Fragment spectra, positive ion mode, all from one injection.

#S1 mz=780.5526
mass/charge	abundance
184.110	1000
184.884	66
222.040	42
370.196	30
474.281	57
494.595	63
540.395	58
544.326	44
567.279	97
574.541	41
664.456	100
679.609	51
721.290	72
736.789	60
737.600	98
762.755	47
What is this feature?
Peaks explained: 574.541 C34H72NO5+, 222.040 C10H8NO5+, 184.110 C6H19NO3P+. Best ion formula, uncertain: C44H79NO8P+. Class: Glycerophospholipids. Estimated probability 0.64. RT = 46.7 min

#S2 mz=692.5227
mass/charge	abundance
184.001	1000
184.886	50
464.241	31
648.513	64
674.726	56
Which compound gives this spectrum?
Best ion formula, uncertain: C37H75NO8P+. Estimated probability 0.60. RT = 46.8 min

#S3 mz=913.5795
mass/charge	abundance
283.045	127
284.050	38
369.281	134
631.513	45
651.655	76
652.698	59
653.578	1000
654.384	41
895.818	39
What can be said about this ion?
Tentatively the lipid PI 40:5 (C49H85O13P, [M+H]+). This scan alone may not settle the call. Estimated probability 0.70. RT = 47.1 min

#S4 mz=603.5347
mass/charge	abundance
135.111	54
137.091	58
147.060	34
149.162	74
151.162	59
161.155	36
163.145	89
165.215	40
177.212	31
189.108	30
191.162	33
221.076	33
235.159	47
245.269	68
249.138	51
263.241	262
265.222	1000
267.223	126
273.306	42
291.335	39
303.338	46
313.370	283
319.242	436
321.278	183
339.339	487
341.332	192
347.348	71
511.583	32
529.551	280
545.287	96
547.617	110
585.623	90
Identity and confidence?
Fragment formulas: 321.278 C21H37O2+, 319.242 C24H31+. Best ion formula, uncertain: C39H71O4+. RT = 47.3 min

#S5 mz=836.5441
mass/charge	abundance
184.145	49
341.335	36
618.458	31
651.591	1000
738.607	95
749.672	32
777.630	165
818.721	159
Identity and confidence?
Composition C46H79NO10P+; not identified further. This scan alone may not settle the call. RT = 47.4 min

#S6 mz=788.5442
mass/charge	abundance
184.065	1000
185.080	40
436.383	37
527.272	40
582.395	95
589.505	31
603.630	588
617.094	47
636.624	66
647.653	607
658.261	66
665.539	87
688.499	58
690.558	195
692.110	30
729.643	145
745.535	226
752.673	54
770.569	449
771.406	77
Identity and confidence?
C42H79NO10P+; most likely C42H75O10P as [M+NH4]+. No structure assigned. RT = 47.7 min

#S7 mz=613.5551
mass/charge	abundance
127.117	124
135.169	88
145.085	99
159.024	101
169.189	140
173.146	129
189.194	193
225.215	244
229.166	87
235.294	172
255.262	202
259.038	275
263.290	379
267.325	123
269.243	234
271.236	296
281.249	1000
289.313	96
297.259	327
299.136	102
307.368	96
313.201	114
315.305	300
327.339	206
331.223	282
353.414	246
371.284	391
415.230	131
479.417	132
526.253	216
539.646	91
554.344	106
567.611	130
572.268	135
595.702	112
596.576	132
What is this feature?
Assigned ions: 353.414 C25H53+, 315.305 C23H39+, 145.085 C7H13O3+. Best ion formula, uncertain: C41H73O3+. RT = 48.1 min

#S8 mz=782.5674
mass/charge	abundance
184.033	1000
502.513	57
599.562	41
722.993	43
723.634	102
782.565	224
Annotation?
Best ion formula, uncertain: C44H81NO8P+. RT = 48.3 min

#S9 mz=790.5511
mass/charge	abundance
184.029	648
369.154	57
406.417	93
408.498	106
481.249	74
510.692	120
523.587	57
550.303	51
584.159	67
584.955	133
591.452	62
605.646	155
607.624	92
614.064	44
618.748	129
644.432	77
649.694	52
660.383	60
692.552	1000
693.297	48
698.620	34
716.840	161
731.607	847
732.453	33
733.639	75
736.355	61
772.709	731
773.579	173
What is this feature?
Best ion formula, uncertain: C42H79NO10P+. The selected precursor is its M+2 isotope peak. RT = 48.9 min

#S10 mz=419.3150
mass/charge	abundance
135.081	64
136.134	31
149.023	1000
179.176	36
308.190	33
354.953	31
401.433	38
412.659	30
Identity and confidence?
Assigned ions: 149.023 C8H5O3+, 135.081 C9H11O+. C26H43O4+; most likely C26H42O4 as [M+H]+. No structure assigned. Estimated probability 0.81. RT = 49.0 min.
Structure candidates for C26H42O4 [M+H]+, most likely first: 0.18 Diisononyl phthalate, CC(C)CCCCCCOC(=O)c1ccccc1C(=O)OCCCCCCC(C)C; 0.05 Octyl decyl phthalate, CCCCCCCCCCOC(=O)c1ccccc1C(=O)OCCCCCCCC; 0.04 2-O-(5-methylhexyl) 1-O-undecyl benzene-1,2-dicarboxylate, CCCCCCCCCCCOC(=O)c1ccccc1C(=O)OCCCCC(C)C; 0.04 1-O-dodecyl 2-O-(4-methylpentyl) benzene-1,2-dicarboxylate, CCCCCCCCCCCCOC(=O)c1ccccc1C(=O)OCCCC(C)C; 0.03 Dinonyl phthalate, CCCCCCCCCOC(=O)c1ccccc1C(=O)OCCCCCCCCC; 0.66 none of these

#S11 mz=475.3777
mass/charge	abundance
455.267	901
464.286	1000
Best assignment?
Best ion formula, uncertain: C30H51O4+. This scan alone may not settle the call. RT = 49.1 min

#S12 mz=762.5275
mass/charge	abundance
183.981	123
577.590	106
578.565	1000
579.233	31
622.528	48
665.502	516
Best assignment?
Composition C40H77NO10P+; not identified further. This scan alone may not settle the call. Estimated probability 0.98. RT = 49.3 min

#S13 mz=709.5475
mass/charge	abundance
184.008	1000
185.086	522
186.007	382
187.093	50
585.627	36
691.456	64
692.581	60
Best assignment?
Best ion formula, uncertain: C37H78N2O8P+. RT = 49.6 min

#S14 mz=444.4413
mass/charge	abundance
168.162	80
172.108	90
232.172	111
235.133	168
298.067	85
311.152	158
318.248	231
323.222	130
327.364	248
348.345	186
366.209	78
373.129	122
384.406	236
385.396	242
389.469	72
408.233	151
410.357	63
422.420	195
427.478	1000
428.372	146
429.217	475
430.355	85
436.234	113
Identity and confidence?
Best ion formula, uncertain: C27H58NO3+. This scan alone may not settle the call. RT = 49.7 min

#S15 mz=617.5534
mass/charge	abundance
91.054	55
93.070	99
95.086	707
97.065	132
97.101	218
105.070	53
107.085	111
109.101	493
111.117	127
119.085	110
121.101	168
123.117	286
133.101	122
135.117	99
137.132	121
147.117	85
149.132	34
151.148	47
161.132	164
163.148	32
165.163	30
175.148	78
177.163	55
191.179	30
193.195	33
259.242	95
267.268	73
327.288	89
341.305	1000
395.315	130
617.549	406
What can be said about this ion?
Fragments: 341.305 C21H41O3+, 109.101 C8H13+, 95.086 C7H11+. Best ion formula, uncertain: C40H73O4+. RT = 50.0 min

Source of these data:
Sample origin: Homo sapiens
MS platform: LTQ Orbitrap Velos
Material: cultured lung cells, lipid extract
Method: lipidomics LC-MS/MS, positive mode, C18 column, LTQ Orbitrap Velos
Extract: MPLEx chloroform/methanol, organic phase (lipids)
Treatment: pandemic H1N1 influenza virus (Cal04)
Strain: Calu-3
Time: 0 h
Project: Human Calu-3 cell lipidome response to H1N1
